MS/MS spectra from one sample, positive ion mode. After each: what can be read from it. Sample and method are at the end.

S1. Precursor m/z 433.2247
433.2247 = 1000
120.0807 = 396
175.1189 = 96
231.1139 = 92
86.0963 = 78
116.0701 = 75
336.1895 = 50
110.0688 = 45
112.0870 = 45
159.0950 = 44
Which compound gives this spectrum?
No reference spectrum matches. No confident formula. Fragments with one fitting formula: 120.0807 C8H10N+, 116.0701 C5H10NO2+, 86.0963 C5H12N+. Possible markers: 120.0807 (phenylalanine immonium), 86.0963 (leucine or isoleucine immonium). It comes off at 1.8 min.

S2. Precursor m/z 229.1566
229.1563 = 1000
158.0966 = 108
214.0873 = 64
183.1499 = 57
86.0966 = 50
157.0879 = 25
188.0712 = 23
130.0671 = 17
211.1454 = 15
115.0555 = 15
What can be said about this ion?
Ion C11H21N2O3+, likely [M+H]+ of C11H20N2O3; structure open. This scan alone may not settle the call. Estimated probability 0.71. It comes off at 1.8 min.
Peak formulas, by exact mass: 229.1563 C11H21N2O3+ (precursor) | 211.1454 C11H19N2O2+ (loss of H2O) | 183.1499 C10H19N2O+ (loss of CH2O2) | 158.0966 C11H12N+ (loss of H9NO3) | 115.0555 C9H7+ | 86.0966 C5H12N+

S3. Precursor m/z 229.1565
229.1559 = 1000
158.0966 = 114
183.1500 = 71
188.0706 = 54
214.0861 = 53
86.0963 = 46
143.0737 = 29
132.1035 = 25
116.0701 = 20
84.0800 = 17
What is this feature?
Ion C11H21N2O3+, likely [M+H]+ of C11H20N2O3; structure open. This scan alone may not settle the call. Estimated probability 0.72. It comes off at 1.8 min.
Peak formulas, by exact mass: 229.1559 C11H21N2O3+ (precursor) | 183.1500 C10H19N2O+ (loss of CH2O2) | 158.0966 C11H12N+ (loss of H9NO3) | 116.0701 C5H10NO2+ | 86.0963 C5H12N+ | 84.0800 C5H10N+

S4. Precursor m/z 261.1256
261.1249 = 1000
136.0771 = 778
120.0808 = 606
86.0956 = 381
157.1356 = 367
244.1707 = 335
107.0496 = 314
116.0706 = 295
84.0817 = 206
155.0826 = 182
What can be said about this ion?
Ion formula C14H17N2O3+; adduct and structure open. Estimated probability 1.00. It comes off at 1.8 min.
Peak formulas, by exact mass: 261.1249 C14H17N2O3+ (precursor) | 155.0826 C7H11N2O2+ | 120.0808 C8H10N+ | 116.0706 C5H10NO2+ | 107.0496 C7H7O+ | 86.0956 C5H12N+ | 84.0817 C5H10N+

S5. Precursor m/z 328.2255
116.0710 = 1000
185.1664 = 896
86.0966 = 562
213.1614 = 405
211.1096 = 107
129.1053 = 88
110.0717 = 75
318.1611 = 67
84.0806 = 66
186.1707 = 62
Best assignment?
Tentatively Leu-Val-Pro, CC(C)CC(N)C(=O)NC(C(=O)N1CCCC1C(=O)O)C(C)C or a related isomer (C16H29N3O4, [M+H]+). Estimated probability 0.52. It comes off at 1.8 min.
Peak formulas, by exact mass: 213.1614 C11H21N2O2+ | 116.0710 C5H10NO2+ | 110.0717 C5H8N3+ | 86.0966 C5H12N+ | 84.0806 C5H10N+
Candidates for C16H29N3O4 [M+H]+, with the chance of each: Ile-Val-Pro, CCC(C)C(N)C(=O)NC(C(=O)N1CCCC1C(=O)O)C(C)C 0.10 | Val-Ile-Pro, CCC(C)C(NC(=O)C(N)C(C)C)C(=O)N1CCCC1C(=O)O 0.08 | Leu-Val-Pro, CC(C)CC(N)C(=O)NC(C(=O)N1CCCC1C(=O)O)C(C)C 0.06 | Val-Leu-Pro, CC(C)CC(NC(=O)C(N)C(C)C)C(=O)N1CCCC1C(=O)O 0.04 | something else 0.72

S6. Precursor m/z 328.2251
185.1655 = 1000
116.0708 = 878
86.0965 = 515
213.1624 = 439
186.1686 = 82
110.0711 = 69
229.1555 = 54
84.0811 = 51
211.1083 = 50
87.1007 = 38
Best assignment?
Tentatively Ile-Val-Pro, CCC(C)C(N)C(=O)NC(C(=O)N1CCCC1C(=O)O)C(C)C or a related isomer (C16H29N3O4, [M+H]+). Estimated probability 0.52. It comes off at 1.8 min.
Peak formulas, by exact mass: 229.1555 C11H21N2O3+ (loss of C5H9NO) | 211.1083 C10H15N2O3+ | 185.1655 C10H21N2O+ | 116.0708 C5H10NO2+ | 110.0711 C5H8N3+ | 86.0965 C5H12N+ | 84.0811 C5H10N+
Candidates for C16H29N3O4 [M+H]+, with the chance of each: Val-Leu-Pro, CC(C)CC(NC(=O)C(N)C(C)C)C(=O)N1CCCC1C(=O)O 0.29 | Val-Ile-Pro, CCC(C)C(NC(=O)C(N)C(C)C)C(=O)N1CCCC1C(=O)O 0.14 | Ile-Val-Pro, CCC(C)C(N)C(=O)NC(C(=O)N1CCCC1C(=O)O)C(C)C 0.06 | Leu-Val-Pro, CC(C)CC(N)C(=O)NC(C(=O)N1CCCC1C(=O)O)C(C)C 0.05 | something else 0.46

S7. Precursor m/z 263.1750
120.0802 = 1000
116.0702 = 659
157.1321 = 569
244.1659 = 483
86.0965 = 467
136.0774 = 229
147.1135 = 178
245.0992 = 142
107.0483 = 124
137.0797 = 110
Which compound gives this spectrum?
Best ion formula, uncertain: C15H23N2O2+. This scan alone may not settle the call. Estimated probability 0.65. It comes off at 1.8 min.
Peak formulas, by exact mass: 157.1321 C8H17N2O+ | 147.1135 C6H15N2O2+ | 120.0802 C8H10N+ | 116.0702 C5H10NO2+ | 107.0483 C7H7O+ | 86.0965 C5H12N+

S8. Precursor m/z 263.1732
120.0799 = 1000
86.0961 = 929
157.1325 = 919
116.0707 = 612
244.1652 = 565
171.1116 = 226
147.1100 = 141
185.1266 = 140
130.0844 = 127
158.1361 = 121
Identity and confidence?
Best ion formula, uncertain: C15H23N2O2+. This scan alone may not settle the call. Estimated probability 0.54. It comes off at 1.8 min.
Peak formulas, by exact mass: 185.1266 C9H17N2O2+ (loss of C6H6) | 171.1116 C8H15N2O2+ (loss of C7H8) | 157.1325 C8H17N2O+ | 130.0844 C6H12NO2+ | 120.0799 C8H10N+ | 116.0707 C5H10NO2+ | 86.0961 C5H12N+

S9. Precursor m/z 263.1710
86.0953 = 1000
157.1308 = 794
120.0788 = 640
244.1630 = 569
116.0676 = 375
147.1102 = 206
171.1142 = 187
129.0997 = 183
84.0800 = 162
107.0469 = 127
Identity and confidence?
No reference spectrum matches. No confident formula. Fragments with one fitting formula: 86.0953 C5H12N+, 84.0800 C5H10N+. Possible markers: 86.0953 (leucine or isoleucine immonium), 84.0800 (lysine or pipecolate immonium). It comes off at 1.8 min.

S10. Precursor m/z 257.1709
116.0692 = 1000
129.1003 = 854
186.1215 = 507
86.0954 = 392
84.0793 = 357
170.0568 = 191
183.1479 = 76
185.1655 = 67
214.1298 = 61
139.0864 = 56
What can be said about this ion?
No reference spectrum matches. No confident formula. Fragments with one fitting formula: 86.0954 C5H12N+, 84.0793 C5H10N+. Possible markers: 86.0954 (leucine or isoleucine immonium), 84.0793 (lysine or pipecolate immonium). It comes off at 1.8 min.

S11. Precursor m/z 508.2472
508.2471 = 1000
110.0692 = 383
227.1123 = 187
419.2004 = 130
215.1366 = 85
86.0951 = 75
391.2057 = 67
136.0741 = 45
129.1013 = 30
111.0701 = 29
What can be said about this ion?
Best ion formula, uncertain: C22H34N7O7+. Estimated probability 0.67. It comes off at 1.8 min.
Peak formulas, by exact mass: 508.2471 C22H34N7O7+ (precursor) | 419.2004 C19H27N6O5+ (loss of C3H7NO2) | 391.2057 C18H27N6O4+ | 129.1013 C6H13N2O+ | 86.0951 C5H12N+

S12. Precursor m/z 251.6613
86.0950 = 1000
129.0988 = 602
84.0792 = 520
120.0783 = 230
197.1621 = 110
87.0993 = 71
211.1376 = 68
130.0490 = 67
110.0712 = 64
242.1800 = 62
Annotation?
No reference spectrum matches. No confident formula. It comes off at 1.8 min.

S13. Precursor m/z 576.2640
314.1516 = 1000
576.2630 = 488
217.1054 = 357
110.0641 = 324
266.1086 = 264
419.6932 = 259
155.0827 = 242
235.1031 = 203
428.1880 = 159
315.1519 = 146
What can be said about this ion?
Best ion formula, uncertain: C25H39N5NaO9+. This ion alone may not settle the call. Estimated probability 0.55. It comes off at 1.9 min.

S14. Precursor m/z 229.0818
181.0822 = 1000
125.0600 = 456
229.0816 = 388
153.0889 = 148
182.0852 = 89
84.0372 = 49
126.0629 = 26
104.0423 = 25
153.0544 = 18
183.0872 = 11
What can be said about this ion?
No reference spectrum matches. Candidate ion formulas, none certain: C9H13N2O5+ (score 0.81, explains 73%). Top candidate: [M+H]+ of C9H12N2O5. It comes off at 1.9 min.

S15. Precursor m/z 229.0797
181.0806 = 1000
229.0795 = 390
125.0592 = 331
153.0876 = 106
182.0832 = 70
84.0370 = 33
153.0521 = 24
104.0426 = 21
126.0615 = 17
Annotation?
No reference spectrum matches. Candidate ion formulas, none certain: C7H14N2NaO5+ (score 0.12, explains 74%); C9H13N2O5+ (score 0.08, explains 69%). It comes off at 2.0 min.

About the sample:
Species named by the depositors: Escherichia coli
Acquired on: maXis 4G
Material: culture supernatant
Extract: solid-phase extraction, methanol eluate
Medium: tryptic soy broth
Data set: AMG Bloom Attack
